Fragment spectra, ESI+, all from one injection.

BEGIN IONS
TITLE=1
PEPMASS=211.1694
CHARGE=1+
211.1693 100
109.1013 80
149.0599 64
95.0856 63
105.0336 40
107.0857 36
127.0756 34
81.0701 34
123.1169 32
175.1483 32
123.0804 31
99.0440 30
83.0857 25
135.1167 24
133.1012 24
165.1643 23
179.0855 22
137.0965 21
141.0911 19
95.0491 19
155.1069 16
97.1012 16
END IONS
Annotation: Likely formula C13H22O2 ([M+H]+, ion C13H23O2+). Retention time: 10.2 min.
Fragment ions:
- 211.1693 C13H23O2+ precursor
- 175.1483 C13H19+ (loss of 2 H2O)
- 165.1643 C12H21+ (loss of CH2O2)
- 155.1069 C9H15O2+ (loss of C4H8)
- 141.0911 C8H13O2+ (loss of C5H10)
- 137.0965 C9H13O+ (loss of C4H10O)
- 135.1167 C10H15+ (loss of C3H8O2)
- 133.1012 C10H13+ (loss of C3H10O2)
- 127.0756 C7H11O2+ (loss of C6H12)
- 123.1169 C9H15+ (loss of C4H8O2)
- 123.0804 C8H11O+ (loss of C5H12O)
- 109.1013 C8H13+ (loss of C5H10O2)
- 107.0857 C8H11+ (loss of C5H12O2)
- 99.0440 C5H7O2+ (loss of C8H16)
- 97.1012 C7H13+ (loss of C6H10O2)
- 95.0856 C7H11+ (loss of C6H12O2)
- 95.0491 C6H7O+ (loss of C7H16O)
- 83.0857 C6H11+ (loss of C7H12O2)
- 81.0701 C6H9+ (loss of C7H14O2)

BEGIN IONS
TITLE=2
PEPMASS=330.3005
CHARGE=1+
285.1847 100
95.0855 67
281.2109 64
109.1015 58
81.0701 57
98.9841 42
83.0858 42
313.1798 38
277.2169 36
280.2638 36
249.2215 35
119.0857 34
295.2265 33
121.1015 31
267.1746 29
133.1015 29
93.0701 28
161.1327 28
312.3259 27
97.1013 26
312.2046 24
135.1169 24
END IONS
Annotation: Best ion formula, uncertain: C19H40NO3+. Retention time: 10.3 min.
Fragment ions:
- 280.2638 C18H34NO+ (loss of CH6O2)
- 249.2215 C17H29O+ (loss of C2H11NO2)
- 161.1327 C12H17+ (loss of C7H23NO3)
- 135.1169 C10H15+ (loss of C9H25NO3)
- 133.1015 C10H13+ (loss of C9H27NO3)
- 121.1015 C9H13+
- 119.0857 C9H11+
- 109.1015 C8H13+
- 97.1013 C7H13+
- 95.0855 C7H11+
- 93.0701 C7H9+
- 83.0858 C6H11+
- 81.0701 C6H9+

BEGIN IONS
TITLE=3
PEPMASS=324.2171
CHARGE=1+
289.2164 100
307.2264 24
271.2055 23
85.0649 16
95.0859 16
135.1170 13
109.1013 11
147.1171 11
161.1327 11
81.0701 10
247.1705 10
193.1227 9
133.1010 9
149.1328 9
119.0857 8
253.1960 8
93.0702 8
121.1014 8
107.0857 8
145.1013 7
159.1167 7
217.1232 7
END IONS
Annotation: Best ion formula, uncertain: C18H30NO4+. The call may need more than this one scan. Some main peaks are unassigned, so the spectrum may be mixed. Retention time: 10.3 min.

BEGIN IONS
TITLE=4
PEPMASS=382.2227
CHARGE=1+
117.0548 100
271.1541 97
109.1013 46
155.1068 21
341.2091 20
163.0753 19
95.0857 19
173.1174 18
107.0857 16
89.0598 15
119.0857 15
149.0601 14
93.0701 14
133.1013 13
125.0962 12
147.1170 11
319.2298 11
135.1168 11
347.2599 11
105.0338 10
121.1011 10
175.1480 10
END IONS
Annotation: Tentative formulas, best first: C20H32NO6+ (88% of fragment height). If C20H32NO6+: assigned ions: 271.1541 C14H23O5+, 175.1480 C13H19+, 173.1174 C9H17O3+, 163.0753 C10H11O2+, 155.1068 C9H15O2+, 149.0601 C9H9O2+, 147.1170 C11H15+, 135.1168 C10H15+, 133.1013 C10H13+, 125.0962 C8H13O+, 121.1011 C9H13+, 119.0857 C9H11+, 117.0548 C5H9O3+, 109.1013 C8H13+, 107.0857 C8H11+, 105.0338 C7H5O+, 95.0857 C7H11+, 93.0701 C7H9+, 89.0598 C4H9O2+. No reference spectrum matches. Retention time: 10.4 min.

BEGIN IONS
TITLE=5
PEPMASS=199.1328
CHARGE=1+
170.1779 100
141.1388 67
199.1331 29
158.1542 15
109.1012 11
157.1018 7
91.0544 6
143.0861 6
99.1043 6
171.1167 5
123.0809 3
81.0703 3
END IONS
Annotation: Ion formula C11H19O3+; adduct and structure open. This scan alone may not settle the call. Some main peaks are unassigned, so the spectrum may be mixed. Retention time: 10.4 min.

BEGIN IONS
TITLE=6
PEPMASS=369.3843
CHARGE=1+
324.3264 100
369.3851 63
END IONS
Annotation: [M+H]+ of C23H48N2O; probably Stearamidopropyl dimethylamine, CCCCCCCCCCCCCCCCCC(=O)NCCCN(C)C or a near isomer. This scan alone may not settle the call. Retention time: 10.5 min.
Fragment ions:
- 369.3851 C23H49N2O+ precursor
- 324.3264 C21H42NO+ (loss of C2H7N)
Possible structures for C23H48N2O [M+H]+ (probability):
- Stearamidopropyl dimethylamine, CCCCCCCCCCCCCCCCCC(=O)NCCCN(C)C: 0.73
- N-[3-(dimethylamino)propyl]-16-methylheptadecanamide, CC(C)CCCCCCCCCCCCCCC(=O)NCCCN(C)C: 0.03
- something else: 0.24

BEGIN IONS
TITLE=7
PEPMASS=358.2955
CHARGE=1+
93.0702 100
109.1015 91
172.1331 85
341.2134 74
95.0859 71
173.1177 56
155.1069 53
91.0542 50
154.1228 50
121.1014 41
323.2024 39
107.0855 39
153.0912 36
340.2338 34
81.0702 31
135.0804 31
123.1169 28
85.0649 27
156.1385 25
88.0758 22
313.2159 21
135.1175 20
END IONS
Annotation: Best ion formula, uncertain: C20H40NO4+. Retention time: 10.6 min.
Fragment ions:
- 173.1177 C9H17O3+ (loss of C11H23NO)
- 172.1331 C9H18NO2+ (loss of C11H22O2)
- 156.1385 C9H18NO+
- 155.1069 C9H15O2+
- 154.1228 C9H16NO+
- 153.0912 C9H13O2+
- 135.1175 C10H15+
- 135.0804 C9H11O+
- 123.1169 C9H15+
- 121.1014 C9H13+
- 109.1015 C8H13+
- 107.0855 C8H11+
- 95.0859 C7H11+
- 93.0702 C7H9+
- 91.0542 C7H7+
- 85.0649 C5H9O+
- 81.0702 C6H9+

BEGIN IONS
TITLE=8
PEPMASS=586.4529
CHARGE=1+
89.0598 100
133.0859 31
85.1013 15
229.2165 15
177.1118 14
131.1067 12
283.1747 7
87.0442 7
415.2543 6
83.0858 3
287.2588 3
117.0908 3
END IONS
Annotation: Tentatively CCCCCCCCCCCOCCOCCOCCOCCOCCOCCOCCOCCOCCO or a related isomer (C29H60O10, [M+NH4]+). Class: Organooxygen compounds. Retention time: 10.6 min.
Fragment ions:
- 415.2543 C18H39O10+ (loss of C11H25N)
- 283.1747 C12H27O7+
- 229.2165 C14H29O2+
- 177.1118 C8H17O4+
- 133.0859 C6H13O3+
- 131.1067 C7H15O2+
- 89.0598 C4H9O2+
- 87.0442 C4H7O2+
- 85.1013 C6H13+

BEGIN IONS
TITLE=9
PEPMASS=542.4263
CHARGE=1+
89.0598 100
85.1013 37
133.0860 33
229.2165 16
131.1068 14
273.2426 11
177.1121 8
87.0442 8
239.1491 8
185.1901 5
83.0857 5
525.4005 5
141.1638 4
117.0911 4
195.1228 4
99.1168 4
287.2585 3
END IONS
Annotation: Tentatively CCCCCCCCCCCOCCOCCOCCOCCOCCOCCOCCOCCO or a related isomer (C27H56O9, [M+NH4]+). Class: Organooxygen compounds. Retention time: 10.6 min.
Fragment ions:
- 525.4005 C27H57O9+ (loss of NH3)
- 273.2426 C16H33O3+
- 239.1491 C10H23O6+
- 229.2165 C14H29O2+
- 185.1901 C12H25O+
- 177.1121 C8H17O4+
- 141.1638 C10H21+
- 133.0860 C6H13O3+
- 131.1068 C7H15O2+
- 117.0911 C6H13O2+
- 89.0598 C4H9O2+
- 87.0442 C4H7O2+
- 85.1013 C6H13+
- 83.0857 C6H11+

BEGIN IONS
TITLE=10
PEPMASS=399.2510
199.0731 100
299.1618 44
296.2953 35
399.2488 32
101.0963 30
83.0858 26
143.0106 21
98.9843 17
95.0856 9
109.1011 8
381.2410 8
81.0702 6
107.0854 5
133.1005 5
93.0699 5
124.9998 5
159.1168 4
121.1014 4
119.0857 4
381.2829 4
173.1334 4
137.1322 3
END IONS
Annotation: Likely Tri(butoxyethyl)phosphate, CCCCOCCOP(=O)(OCCOCCCC)OCCOCCCC (C18H39O7P, [M+H]+). Class: Organic phosphoric acids and derivatives. Retention time: 10.6 min.
Fragment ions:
- 399.2488 C18H40O7P+ precursor
- 381.2410 C18H38O6P+ (loss of H2O)
- 299.1618 C12H28O6P+ (loss of C6H12O)
- 199.0731 C6H16O5P+
- 159.1168 C12H15+
- 143.0106 C2H8O5P+
- 133.1005 C10H13+
- 124.9998 C2H6O4P+
- 121.1014 C9H13+
- 109.1011 C8H13+
- 107.0854 C8H11+
- 101.0963 C6H13O+
- 98.9843 H4O4P+
- 95.0856 C7H11+
- 93.0699 C7H9+
- 83.0858 C6H11+
- 81.0702 C6H9+
Possible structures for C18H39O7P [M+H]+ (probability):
- Tri(butoxyethyl)phosphate, CCCCOCCOP(=O)(OCCOCCCC)OCCOCCCC: 0.90
- something else: 0.10

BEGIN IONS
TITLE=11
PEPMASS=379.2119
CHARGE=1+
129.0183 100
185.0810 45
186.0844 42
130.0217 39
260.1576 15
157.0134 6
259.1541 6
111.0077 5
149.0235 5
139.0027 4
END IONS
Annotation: Likely formula C21H30O6 ([M+H]+, ion C21H31O6+). This ion alone may not settle the call. Retention time: 10.6 min.
Fragment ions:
- 259.1541 C13H23O5+ (loss of C8H8O)
- 185.0810 C9H13O4+ (loss of C12H18O2)
- 157.0134 C6H5O5+
- 149.0235 C8H5O3+
- 129.0183 C5H5O4+
- 111.0077 C5H3O3+

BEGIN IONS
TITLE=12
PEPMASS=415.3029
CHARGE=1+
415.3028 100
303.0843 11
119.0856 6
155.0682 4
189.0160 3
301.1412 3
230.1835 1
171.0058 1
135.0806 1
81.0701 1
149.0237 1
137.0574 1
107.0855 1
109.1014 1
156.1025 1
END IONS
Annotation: Ion formula C21H44NaO6+; adduct and structure open. This ion alone may not settle the call. Retention time: 10.7 min.

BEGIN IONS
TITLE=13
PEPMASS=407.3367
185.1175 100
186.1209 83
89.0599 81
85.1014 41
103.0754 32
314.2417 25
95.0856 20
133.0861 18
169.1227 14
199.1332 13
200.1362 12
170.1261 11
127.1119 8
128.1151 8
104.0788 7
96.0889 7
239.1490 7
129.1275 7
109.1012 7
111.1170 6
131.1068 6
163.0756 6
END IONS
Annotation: Tentatively Laureth-5, CCCCCCCCCCCCOCCOCCOCCOCCOCCO or a related isomer (C22H46O6, [M+H]+). Retention time: 10.9 min.
Fragment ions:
- 239.1490 C10H23O6+ (loss of C12H24)
- 199.1332 C11H19O3+
- 185.1175 C10H17O3+
- 169.1227 C10H17O2+
- 131.1068 C7H15O2+
- 129.1275 C8H17O+
- 127.1119 C8H15O+
- 111.1170 C8H15+
- 109.1012 C8H13+
- 103.0754 C5H11O2+
- 95.0856 C7H11+
- 85.1014 C6H13+

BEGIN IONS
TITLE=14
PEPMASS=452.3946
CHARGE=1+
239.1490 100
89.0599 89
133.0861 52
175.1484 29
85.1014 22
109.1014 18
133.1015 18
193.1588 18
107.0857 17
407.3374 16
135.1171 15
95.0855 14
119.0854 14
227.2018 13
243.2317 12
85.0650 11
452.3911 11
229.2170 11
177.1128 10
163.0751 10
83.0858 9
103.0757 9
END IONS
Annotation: Likely formula C24H50O6 ([M+NH4]+, ion C24H54NO6+). Retention time: 10.9 min.
Fragment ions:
- 452.3911 C24H54NO6+ precursor
- 407.3374 C22H47O6+ (loss of C2H7N)
- 243.2317 C15H31O2+
- 239.1490 C10H23O6+
- 229.2170 C14H29O2+
- 227.2018 C14H27O2+
- 193.1588 C13H21O+
- 175.1484 C13H19+
- 135.1171 C10H15+
- 133.1015 C10H13+
- 119.0854 C9H11+
- 109.1014 C8H13+
- 107.0857 C8H11+
- 103.0757 C5H11O2+
- 95.0855 C7H11+
- 85.1014 C6H13+
- 85.0650 C5H9O+
- 83.0858 C6H11+
Possible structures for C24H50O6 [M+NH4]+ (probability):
- CCCCCCCCCCCCCCOCCOCCOCCOCCOCCO: 0.29
- something else: 0.71

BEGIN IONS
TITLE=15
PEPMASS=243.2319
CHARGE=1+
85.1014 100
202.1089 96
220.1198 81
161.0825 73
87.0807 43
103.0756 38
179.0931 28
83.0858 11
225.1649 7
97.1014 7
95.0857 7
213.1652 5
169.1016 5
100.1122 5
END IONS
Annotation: Likely formula C15H30O2 ([M+H]+, ion C15H31O2+). Some main peaks are unassigned, so the spectrum may be mixed. Retention time: 11.0 min.

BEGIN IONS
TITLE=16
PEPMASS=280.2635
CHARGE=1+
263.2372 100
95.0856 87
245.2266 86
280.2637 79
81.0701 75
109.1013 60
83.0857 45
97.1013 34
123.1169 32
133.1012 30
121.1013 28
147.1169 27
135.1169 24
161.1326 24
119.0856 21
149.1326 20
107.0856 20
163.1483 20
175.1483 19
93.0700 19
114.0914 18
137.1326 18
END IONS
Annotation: Tentatively the lipid FA 18:2 amide (C18H33NO, [M+H]+). Retention time: 11.0 min.
Fragment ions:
- 280.2637 C18H34NO+ precursor
- 263.2372 C18H31O+ (loss of NH3)
- 245.2266 C18H29+ (loss of H2O + NH3)
- 163.1483 C12H19+ (loss of C6H15NO)
- 149.1326 C11H17+ (loss of C7H17NO)
- 147.1169 C11H15+ (loss of C7H19NO)
- 137.1326 C10H17+ (loss of C8H17NO)
- 135.1169 C10H15+ (loss of C8H19NO)
- 133.1012 C10H13+ (loss of C8H21NO)
- 123.1169 C9H15+ (loss of C9H19NO)
- 121.1013 C9H13+ (loss of C9H21NO)
- 119.0856 C9H11+ (loss of C9H23NO)
- 114.0914 C6H12NO+ (loss of C12H22)
- 109.1013 C8H13+ (loss of C10H21NO)
- 107.0856 C8H11+ (loss of C10H23NO)
- 97.1013 C7H13+ (loss of C11H21NO)
- 95.0856 C7H11+ (loss of C11H23NO)
- 93.0700 C7H9+ (loss of C11H25NO)
- 83.0857 C6H11+ (loss of C12H23NO)
- 81.0701 C6H9+ (loss of C12H25NO)

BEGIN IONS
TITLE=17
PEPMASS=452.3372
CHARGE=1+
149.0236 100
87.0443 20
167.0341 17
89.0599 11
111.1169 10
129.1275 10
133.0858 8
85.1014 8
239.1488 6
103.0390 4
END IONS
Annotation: Best ion formula, uncertain: C26H46NO5+. Retention time: 11.0 min.
Fragment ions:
- 167.0341 C8H7O4+
- 149.0236 C8H5O3+
- 129.1275 C8H17O+
- 111.1169 C8H15+
- 103.0390 C4H7O3+
- 87.0443 C4H7O2+
- 85.1014 C6H13+

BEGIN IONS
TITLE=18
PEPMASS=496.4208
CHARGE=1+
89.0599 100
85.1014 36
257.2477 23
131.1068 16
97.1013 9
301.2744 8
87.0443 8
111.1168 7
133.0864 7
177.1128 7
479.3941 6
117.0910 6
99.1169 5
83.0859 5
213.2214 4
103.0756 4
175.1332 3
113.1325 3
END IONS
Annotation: Tentatively 3,6,9,12,15,18-Hexaoxadotriacontan-1-ol, CCCCCCCCCCCCCCOCCOCCOCCOCCOCCOCCO or a related isomer (C26H54O7, [M+NH4]+). Class: Organooxygen compounds. Retention time: 11.3 min.
Fragment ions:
- 479.3941 C26H55O7+ (loss of NH3)
- 257.2477 C16H33O2+
- 213.2214 C14H29O+
- 131.1068 C7H15O2+
- 117.0910 C6H13O2+
- 111.1168 C8H15+
- 103.0756 C5H11O2+
- 99.1169 C7H15+
- 97.1013 C7H13+
- 87.0443 C4H7O2+
- 85.1014 C6H13+
- 83.0859 C6H11+
Possible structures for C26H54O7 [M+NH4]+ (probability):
- 3,6,9,12,15,18-Hexaoxadotriacontan-1-ol, CCCCCCCCCCCCCCOCCOCCOCCOCCOCCOCCO: 0.29
- CCCCCCCCCCCCOCCOCCOCCOCCOCC(C)OCC(C)O (in silico): 0.04
- something else: 0.67

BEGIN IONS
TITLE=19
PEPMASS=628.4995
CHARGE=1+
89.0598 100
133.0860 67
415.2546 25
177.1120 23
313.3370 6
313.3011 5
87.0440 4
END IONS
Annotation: Tentatively CCCCCCCCCCCCCCOCCOCCOCCOCCOCCOCCOCCOCCOCCO or a related isomer (C32H66O10, [M+NH4]+). Class: Organooxygen compounds. Retention time: 11.3 min.
Fragment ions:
- 415.2546 C18H39O10+
- 177.1120 C8H17O4+
- 133.0860 C6H13O3+
- 89.0598 C4H9O2+
Possible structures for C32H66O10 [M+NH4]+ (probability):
- CCCCCCCCCCCCCCOCCOCCOCCOCCOCCOCCOCCOCCOCCO: 0.66
- something else: 0.34

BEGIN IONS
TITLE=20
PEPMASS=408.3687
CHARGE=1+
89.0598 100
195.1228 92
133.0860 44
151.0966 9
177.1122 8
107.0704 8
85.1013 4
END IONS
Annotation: Tentatively 2-[2-[2-(2-tetradecoxyethoxy)ethoxy]ethoxy]ethanol, CCCCCCCCCCCCCCOCCOCCOCCOCCO or a related isomer (C22H46O5, [M+NH4]+). Class: Organooxygen compounds. Retention time: 11.3 min.
Fragment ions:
- 195.1228 C8H19O5+
- 151.0966 C6H15O4+
- 107.0704 C4H11O3+
Possible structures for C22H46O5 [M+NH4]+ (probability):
- 2-[2-[2-(2-tetradecoxyethoxy)ethoxy]ethoxy]ethanol, CCCCCCCCCCCCCCOCCOCCOCCOCCO: 0.65
- something else: 0.35

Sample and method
Source given for the study: environmental samples
Instrument: Q Exactive
Material: reef water dissolved organic matter
Setting: coral reef
Title: Moorea2021 Diel PearlJam Recharge
MassIVE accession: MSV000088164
